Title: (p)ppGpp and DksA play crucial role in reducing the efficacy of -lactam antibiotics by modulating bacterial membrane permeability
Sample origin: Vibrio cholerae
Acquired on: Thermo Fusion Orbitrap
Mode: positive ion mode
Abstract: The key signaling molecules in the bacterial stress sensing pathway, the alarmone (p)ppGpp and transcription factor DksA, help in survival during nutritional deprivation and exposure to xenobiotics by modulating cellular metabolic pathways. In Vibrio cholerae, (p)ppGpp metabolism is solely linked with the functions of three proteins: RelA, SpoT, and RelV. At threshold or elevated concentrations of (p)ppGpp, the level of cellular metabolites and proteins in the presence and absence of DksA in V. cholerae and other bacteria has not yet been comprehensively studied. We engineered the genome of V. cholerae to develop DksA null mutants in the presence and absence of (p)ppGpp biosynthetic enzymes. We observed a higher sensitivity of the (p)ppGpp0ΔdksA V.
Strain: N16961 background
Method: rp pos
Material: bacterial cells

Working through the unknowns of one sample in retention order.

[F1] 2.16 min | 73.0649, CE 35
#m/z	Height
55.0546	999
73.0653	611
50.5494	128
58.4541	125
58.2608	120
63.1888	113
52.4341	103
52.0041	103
Ion formula probably C4H9O+.
Ranked candidates for C4H8O [M+H]+: 0.14 2-methylpropanal, CC(C)C=O | 0.07 Butanone, CCC(C)=O | 0.04 Butanal, CCCC=O | 0.75 something else
Peak assignments: 55.0546: C4H7+ (H2O lost) | 73.0653: C4H9O+ precursor

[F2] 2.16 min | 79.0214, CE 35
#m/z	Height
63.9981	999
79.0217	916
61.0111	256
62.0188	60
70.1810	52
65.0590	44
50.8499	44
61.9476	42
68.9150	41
Ion formula C2H7OS+; adduct and structure open. A better scan would help confirm this.
Ranked candidates for C2H6OS [M+H]+: 0.19 Dimethyl sulfoxide, C[S+](C)[O-] | 0.04 2-Mercaptoethanol, OCCS | 0.77 something else
Peak assignments: 61.0111: C2H5S+ (H2O lost) | 79.0217: C2H7OS+ precursor

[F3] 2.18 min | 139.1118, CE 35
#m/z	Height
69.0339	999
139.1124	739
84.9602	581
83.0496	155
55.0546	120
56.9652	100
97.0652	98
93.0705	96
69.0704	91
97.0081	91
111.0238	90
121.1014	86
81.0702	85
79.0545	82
C9H15O+; most likely C9H14O as [M+H]+. No structure assigned.
Ranked candidates for C9H14O [M+H]+: 0.49 Isophorone, CC1=CC(=O)CC(C)(C)C1 | 0.09 3,4,5-trimethylcyclohex-2-en-1-one, CC1=CC(=O)CC(C)C1C | 0.05 3,5-dimethylcyclohept-2-en-1-one, CC1=CC(=O)CCC(C)C1 | 0.05 5-ethyl-3-methylcyclohex-2-en-1-one, CCC1CC(=O)C=C(C)C1 | 0.32 something else
Peak assignments: 55.0546: C4H7+ (C5H8O lost) | 69.0339: C4H5O+ (C5H10 lost) | 69.0704: C5H9+ (C4H6O lost) | 79.0545: C6H7+ (C3H8O lost) | 81.0702: C6H9+ (C3H6O lost) | 83.0496: C5H7O+ (C4H8 lost) | 93.0705: C7H9+ (C2H6O lost) | 97.0652: C6H9O+ (C3H6 lost) | 121.1014: C9H13+ (H2O lost) | 139.1124: C9H15O+ precursor

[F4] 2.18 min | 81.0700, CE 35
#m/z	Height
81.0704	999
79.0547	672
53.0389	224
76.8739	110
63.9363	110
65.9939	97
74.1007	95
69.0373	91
Ion formula C6H9+; adduct and structure open. A better scan would help confirm this.

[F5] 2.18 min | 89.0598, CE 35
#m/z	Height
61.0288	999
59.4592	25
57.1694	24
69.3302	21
[M+H]+ of C4H8O2; best candidate, uncertain: Ethyl acetate, CCOC(C)=O. A better scan would help confirm this.
Ranked candidates for C4H8O2 [M+H]+: 0.54 Ethyl acetate, CCOC(C)=O | 0.09 Isopropyl formate, CC(C)OC=O | 0.37 something else
Peak assignments: 61.0288: C2H5O2+ (C2H4 lost)

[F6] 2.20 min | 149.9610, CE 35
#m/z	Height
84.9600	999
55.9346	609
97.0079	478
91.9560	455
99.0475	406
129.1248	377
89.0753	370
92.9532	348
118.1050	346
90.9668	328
Reads as inorganic or metal-containing ion.

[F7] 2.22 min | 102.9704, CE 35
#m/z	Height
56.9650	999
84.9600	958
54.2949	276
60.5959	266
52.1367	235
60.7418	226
Reads as inorganic or metal-containing ion.

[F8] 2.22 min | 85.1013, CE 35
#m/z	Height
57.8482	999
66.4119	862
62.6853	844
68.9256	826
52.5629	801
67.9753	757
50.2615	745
Ion formula probably C6H13+. A better scan would help confirm this. Much of the strong signal is not assigned to this ion. The spectrum may be mixed.
